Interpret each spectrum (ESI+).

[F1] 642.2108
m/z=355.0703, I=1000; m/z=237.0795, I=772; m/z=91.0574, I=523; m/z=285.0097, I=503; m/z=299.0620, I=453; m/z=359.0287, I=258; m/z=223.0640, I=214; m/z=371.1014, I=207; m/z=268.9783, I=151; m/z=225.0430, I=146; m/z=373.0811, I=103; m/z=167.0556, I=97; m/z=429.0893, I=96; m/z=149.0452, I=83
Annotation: Reads as siloxane background ion. Confidence 0.95. Retention 752 s.

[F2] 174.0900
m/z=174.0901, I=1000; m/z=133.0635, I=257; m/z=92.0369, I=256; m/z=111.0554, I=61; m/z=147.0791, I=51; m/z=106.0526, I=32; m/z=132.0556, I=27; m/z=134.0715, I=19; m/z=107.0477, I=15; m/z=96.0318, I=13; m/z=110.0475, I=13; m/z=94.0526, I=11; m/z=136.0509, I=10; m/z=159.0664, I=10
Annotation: Mass differences fit HCN to 147.0791. Small ions: 134.0715 C7H8N3+, 132.0556 C7H6N3+. Retention 719 s.

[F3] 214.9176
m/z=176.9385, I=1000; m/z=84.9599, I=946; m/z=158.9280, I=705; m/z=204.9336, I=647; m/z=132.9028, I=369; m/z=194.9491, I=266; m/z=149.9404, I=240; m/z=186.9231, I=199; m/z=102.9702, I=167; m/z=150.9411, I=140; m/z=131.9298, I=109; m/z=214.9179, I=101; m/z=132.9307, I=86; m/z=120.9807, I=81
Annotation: Reads as inorganic or metal-containing ion. Confidence 0.80. Retention 793 s.

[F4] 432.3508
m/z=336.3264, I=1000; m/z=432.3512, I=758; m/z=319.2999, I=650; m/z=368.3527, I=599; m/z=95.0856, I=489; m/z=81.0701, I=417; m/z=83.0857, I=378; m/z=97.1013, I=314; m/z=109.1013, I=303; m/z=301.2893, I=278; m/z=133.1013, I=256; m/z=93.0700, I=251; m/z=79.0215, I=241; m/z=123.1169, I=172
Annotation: Tentative composition C24H50NO3S+. Confidence 0.76. Retention 717 s.
Peak formulas, by exact mass: 79.0215: C2H7OS+; 81.0701: C6H9+; 83.0857: C6H11+; 93.0700: C7H9+; 95.0856: C7H11+; 97.1013: C7H13+; 109.1013: C8H13+; 123.1169: C9H15+; 133.1013: C10H13+; 301.2893: C22H37+ (C2H13NO3S lost); 319.2999: C22H39O+ (C2H11NO2S lost); 336.3264: C22H42NO+ (C2H8O2S lost); 368.3527: C23H46NO2+ (CH4OS lost); 432.3512: precursor

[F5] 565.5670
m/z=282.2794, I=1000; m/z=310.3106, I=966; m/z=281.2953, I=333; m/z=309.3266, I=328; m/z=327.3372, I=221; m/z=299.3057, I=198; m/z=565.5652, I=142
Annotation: Likely N-[2-(hexadecanoylamino)ethyl]octadecanamide, CCCCCCCCCCCCCCCCCC(=O)NCCNC(=O)CCCCCCCCCCCCCCC or a close isomer (C36H72N2O2, [M+H]+). Class: Fatty Acyls. Confidence 0.73. Retention 717 s.
Structure candidates for C36H72N2O2 [M+H]+, most likely first: N-[2-(hexadecanoylamino)ethyl]octadecanamide, CCCCCCCCCCCCCCCCCC(=O)NCCNC(=O)CCCCCCCCCCCCCCC (0.73); something else (0.27)
Peak formulas, by exact mass: 281.2953: C18H37N2+; 282.2794: C18H36NO+; 299.3057: C18H39N2O+; 309.3266: C20H41N2+; 310.3106: C20H40NO+; 327.3372: C20H43N2O+; 565.5652: precursor

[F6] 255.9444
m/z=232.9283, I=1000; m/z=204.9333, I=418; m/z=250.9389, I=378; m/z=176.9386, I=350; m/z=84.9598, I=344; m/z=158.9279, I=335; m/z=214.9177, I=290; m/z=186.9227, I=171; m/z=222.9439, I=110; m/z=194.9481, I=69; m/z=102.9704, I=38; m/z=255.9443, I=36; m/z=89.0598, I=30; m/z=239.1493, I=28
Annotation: Reads as inorganic or metal-containing ion. Confidence 0.80. Retention 793 s.

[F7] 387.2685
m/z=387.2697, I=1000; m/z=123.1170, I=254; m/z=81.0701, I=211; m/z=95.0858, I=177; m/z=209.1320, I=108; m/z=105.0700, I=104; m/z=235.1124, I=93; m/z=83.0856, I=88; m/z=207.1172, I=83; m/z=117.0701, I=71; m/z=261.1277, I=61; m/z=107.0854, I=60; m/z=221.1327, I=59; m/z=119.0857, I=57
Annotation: Candidate ion formulas, none certain: C28H35O+ (92% of fragment height). If C28H35O+: main product ions: 261.1277 C19H17O+, 235.1124 C17H15O+, 221.1327 C17H17+, 209.1320 C16H17+, 207.1172 C16H15+, 123.1170 C9H15+, 119.0857 C9H11+, 117.0701 C9H9+, 107.0854 C8H11+, 105.0700 C8H9+, 95.0858 C7H11+, 83.0856 C6H11+, 81.0701 C6H9+. Retention 721 s.

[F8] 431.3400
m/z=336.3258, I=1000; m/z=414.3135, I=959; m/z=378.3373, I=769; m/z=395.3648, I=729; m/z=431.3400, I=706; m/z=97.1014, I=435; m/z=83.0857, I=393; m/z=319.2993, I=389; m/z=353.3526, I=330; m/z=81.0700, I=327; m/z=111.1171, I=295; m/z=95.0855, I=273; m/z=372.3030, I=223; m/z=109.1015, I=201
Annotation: Mass differences fit NH3 to 414.3135. Small ions: 111.1171 C8H15+, 109.1015 C8H13+, 97.1014 C7H13+, 95.0855 C7H11+, 83.0857 C6H11+, 81.0700 C6H9+. Candidate ion formulas, none certain: C24H48ClN2O2+ (92% of fragment height). Retention 747 s.

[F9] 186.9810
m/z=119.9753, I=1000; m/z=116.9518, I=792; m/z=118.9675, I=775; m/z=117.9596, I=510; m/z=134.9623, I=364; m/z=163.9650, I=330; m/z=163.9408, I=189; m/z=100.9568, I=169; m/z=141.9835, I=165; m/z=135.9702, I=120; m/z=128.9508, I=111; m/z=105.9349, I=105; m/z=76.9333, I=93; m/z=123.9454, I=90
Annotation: Reads as inorganic or metal-containing ion. Confidence 0.80. Retention 790 s.

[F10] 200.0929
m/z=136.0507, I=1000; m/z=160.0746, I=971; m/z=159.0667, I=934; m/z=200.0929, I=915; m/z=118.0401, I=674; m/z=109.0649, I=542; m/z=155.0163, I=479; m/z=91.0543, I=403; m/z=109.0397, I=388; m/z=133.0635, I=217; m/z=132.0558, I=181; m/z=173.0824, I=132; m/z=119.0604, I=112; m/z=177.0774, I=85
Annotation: The ion is C10H10N5+. Confidence 0.93. Retention 746 s.
Peak formulas, by exact mass: 91.0543: C7H7+ (C3H3N5 lost); 118.0401: C6H4N3+ (C4H6N2 lost); 119.0604: C7H7N2+ (C3H3N3 lost); 132.0558: C7H6N3+ (C3H4N2 lost); 133.0635: C7H7N3+•; 159.0667: C8H7N4+ (C2H3N lost); 160.0746: C8H8N4+•; 173.0824: C9H9N4+ (HCN lost); 200.0929: precursor

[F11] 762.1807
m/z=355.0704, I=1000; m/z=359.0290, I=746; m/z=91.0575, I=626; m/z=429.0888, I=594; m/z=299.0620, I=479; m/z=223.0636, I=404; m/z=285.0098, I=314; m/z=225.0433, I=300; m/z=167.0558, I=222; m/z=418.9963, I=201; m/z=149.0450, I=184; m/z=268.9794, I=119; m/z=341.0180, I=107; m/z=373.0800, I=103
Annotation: Reads as siloxane background ion. Confidence 0.95. Retention 758 s.

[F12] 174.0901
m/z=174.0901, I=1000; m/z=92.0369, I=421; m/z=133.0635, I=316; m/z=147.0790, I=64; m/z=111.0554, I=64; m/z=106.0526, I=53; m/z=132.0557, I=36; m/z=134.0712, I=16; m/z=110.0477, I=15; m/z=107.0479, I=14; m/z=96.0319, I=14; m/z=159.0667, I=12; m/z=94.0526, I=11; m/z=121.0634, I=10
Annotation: Mass differences fit HCN to 147.0790. Small ions: 132.0557 C7H6N3+. Retention 771 s.

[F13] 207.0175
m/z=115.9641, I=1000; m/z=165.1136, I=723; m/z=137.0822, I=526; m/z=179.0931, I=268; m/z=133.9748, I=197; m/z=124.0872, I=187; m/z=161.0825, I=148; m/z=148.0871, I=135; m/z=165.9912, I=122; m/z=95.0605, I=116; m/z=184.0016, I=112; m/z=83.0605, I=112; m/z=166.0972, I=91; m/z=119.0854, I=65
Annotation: Small ions: 95.0605 C5H7N2+, 83.0605 C4H7N2+. Retention 743 s.

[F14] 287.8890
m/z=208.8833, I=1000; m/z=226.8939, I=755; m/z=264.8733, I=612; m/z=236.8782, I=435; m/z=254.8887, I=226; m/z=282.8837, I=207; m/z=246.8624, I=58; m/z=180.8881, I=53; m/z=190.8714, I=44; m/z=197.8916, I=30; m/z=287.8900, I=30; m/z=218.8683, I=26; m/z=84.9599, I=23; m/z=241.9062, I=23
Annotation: Reads as inorganic or metal-containing ion. Confidence 0.80. Retention 789 s.

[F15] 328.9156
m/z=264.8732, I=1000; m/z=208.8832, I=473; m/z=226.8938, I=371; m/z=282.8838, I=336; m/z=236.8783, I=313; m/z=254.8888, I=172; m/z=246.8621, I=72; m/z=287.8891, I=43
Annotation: Reads as inorganic or metal-containing ion. Confidence 0.80. Retention 789 s.

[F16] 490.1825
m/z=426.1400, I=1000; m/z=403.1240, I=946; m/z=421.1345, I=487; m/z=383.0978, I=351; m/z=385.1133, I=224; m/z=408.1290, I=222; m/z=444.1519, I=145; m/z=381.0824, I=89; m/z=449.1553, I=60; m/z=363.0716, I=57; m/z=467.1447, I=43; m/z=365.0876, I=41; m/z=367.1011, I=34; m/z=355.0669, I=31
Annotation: Reads as metal adduct ion. Confidence 0.61. Retention 788 s.

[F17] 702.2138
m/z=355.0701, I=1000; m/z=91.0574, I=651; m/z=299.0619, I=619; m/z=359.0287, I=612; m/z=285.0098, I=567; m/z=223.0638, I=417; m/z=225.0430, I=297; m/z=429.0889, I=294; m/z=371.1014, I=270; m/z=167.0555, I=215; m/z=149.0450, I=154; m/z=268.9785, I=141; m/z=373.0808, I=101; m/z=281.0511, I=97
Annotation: Reads as siloxane background ion. Confidence 0.95. Retention 728 s.

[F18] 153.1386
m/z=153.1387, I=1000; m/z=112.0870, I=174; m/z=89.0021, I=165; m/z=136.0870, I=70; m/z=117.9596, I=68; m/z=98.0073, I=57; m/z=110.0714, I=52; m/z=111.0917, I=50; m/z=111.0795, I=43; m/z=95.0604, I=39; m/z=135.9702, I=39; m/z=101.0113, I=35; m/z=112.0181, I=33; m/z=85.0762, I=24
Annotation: Tentative composition C9H17N2+. This spectrum alone may not be enough to confirm it. Retention 716 s.

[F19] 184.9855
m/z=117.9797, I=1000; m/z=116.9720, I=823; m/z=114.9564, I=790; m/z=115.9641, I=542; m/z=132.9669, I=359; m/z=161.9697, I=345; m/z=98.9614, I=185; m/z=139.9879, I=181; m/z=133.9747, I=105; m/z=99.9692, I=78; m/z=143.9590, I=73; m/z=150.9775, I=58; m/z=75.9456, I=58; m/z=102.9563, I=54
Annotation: Reads as inorganic or metal-containing ion. Confidence 0.80. Retention 781 s.

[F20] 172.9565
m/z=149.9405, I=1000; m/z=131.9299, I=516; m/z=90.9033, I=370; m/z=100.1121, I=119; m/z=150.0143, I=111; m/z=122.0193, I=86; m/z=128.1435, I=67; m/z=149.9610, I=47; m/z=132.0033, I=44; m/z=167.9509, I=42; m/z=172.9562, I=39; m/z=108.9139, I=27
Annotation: Reads as inorganic or metal-containing ion. Confidence 0.80. Retention 792 s.

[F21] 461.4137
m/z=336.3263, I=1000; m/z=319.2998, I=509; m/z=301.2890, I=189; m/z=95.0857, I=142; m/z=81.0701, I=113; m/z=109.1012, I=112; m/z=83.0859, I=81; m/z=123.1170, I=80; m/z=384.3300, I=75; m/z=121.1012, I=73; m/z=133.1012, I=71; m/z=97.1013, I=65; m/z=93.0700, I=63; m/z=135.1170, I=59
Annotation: Small ions: 135.1170 C10H15+, 133.1012 C10H13+, 123.1170 C9H15+, 121.1012 C9H13+, 109.1012 C8H13+, 97.1013 C7H13+, 95.0857 C7H11+, 93.0700 C7H9+, 83.0859 C6H11+, 81.0701 C6H9+. Retention 717 s.

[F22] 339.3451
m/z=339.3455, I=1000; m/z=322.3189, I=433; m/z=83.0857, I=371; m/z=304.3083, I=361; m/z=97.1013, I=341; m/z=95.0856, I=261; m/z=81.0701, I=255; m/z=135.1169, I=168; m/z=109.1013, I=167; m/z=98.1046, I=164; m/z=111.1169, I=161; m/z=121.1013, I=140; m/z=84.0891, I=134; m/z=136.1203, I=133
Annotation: The ion is C22H44NO+. What was isolated is the M+1 isotope of that ion. Confidence 0.98. Retention 748 s.

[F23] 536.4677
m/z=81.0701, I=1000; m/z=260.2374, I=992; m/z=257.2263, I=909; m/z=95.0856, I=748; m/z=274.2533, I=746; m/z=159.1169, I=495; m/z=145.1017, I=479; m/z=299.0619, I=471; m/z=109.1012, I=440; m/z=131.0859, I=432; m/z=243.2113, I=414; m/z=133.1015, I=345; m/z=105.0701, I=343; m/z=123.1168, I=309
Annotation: Tentative composition C33H62NO4+. Confidence 0.63. Retention 769 s.
Structure candidates for C33H58O4 [M+NH4]+, most likely first: CCC=CCC=CCC=CCCCCCCCC(=O)OCCCCCCCCCCCCCCC(=O)O (0.09); CCC=CCC=CCC=CCCCCCCCC(=O)OC(CCCCC)CCCCCCCCC(=O)O (0.04); CCC=CCC=CCC=CCCCCCCCC(=O)OC(CCCCCC)CCCCCCCC(=O)O (0.04); something else (0.83)
Peak formulas, by exact mass: 81.0701: C6H9+; 95.0856: C7H11+; 105.0701: C8H9+; 109.1012: C8H13+; 123.1168: C9H15+; 131.0859: C10H11+; 133.1015: C10H13+; 145.1017: C11H13+; 159.1169: C12H15+; 243.2113: C18H27+; 257.2263: C19H29+; 260.2374: C18H30N+; 274.2533: C19H32N+

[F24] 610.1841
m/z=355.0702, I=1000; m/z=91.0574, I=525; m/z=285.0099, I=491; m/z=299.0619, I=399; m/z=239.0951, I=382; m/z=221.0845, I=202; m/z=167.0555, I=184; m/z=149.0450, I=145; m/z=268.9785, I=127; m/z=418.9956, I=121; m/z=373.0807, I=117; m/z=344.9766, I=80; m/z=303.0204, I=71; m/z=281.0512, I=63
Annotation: Reads as siloxane background ion. Confidence 0.95. Retention 746 s.

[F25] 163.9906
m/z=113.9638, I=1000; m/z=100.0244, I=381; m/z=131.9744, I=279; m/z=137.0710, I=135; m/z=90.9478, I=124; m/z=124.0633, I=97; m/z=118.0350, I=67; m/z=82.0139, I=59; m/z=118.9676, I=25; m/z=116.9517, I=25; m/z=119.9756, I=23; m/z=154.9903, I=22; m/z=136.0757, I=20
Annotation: Likely iron adduct ion: FeC5H6N3+. Confidence 0.90. Retention 789 s.

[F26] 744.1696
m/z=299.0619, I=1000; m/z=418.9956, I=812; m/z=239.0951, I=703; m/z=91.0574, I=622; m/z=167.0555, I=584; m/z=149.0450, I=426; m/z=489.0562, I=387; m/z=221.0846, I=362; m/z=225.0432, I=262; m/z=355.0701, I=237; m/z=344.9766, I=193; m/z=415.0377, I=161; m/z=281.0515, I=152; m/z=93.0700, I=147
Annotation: Small ions: 149.0450 C5H9O5+, 93.0700 C7H9+. Retention 735 s.

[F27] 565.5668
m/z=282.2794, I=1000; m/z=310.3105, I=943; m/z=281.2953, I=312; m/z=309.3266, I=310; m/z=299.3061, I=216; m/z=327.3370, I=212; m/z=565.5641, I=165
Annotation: Likely N-[2-(hexadecanoylamino)ethyl]octadecanamide, CCCCCCCCCCCCCCCCCC(=O)NCCNC(=O)CCCCCCCCCCCCCCC or a close isomer (C36H72N2O2, [M+H]+). Class: Fatty Acyls. Confidence 0.73. Retention 742 s.
Structure candidates for C36H72N2O2 [M+H]+, most likely first: N-[2-(hexadecanoylamino)ethyl]octadecanamide, CCCCCCCCCCCCCCCCCC(=O)NCCNC(=O)CCCCCCCCCCCCCCC (0.73); something else (0.27)
Peak formulas, by exact mass: 281.2953: C18H37N2+; 282.2794: C18H36NO+; 299.3061: C18H39N2O+; 309.3266: C20H41N2+; 310.3105: C20H40NO+; 327.3370: C20H43N2O+; 565.5641: precursor

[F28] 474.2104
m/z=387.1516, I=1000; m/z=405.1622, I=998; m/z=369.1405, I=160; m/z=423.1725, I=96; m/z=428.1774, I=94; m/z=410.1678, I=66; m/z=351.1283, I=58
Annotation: Candidate ion formulas, none certain: C18H37NO11P+ (81% of fragment height). Retention 791 s.

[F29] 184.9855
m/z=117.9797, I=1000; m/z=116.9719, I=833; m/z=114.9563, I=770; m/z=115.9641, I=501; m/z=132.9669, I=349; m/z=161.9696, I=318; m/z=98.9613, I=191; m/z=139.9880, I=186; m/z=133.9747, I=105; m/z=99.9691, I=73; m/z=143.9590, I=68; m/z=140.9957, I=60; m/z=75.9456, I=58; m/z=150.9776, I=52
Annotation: Reads as inorganic or metal-containing ion. Confidence 0.80. Retention 741 s.

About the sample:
Source given for the study: environmental samples
Mass spectrometer: Q Exactive
Study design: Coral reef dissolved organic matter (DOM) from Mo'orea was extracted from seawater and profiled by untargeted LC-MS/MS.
Method: Q Exactive LC-MS/MS, PPL extract
Material: seawater DOM (PPL extract)
Setting: coral reef, Mo'orea
Data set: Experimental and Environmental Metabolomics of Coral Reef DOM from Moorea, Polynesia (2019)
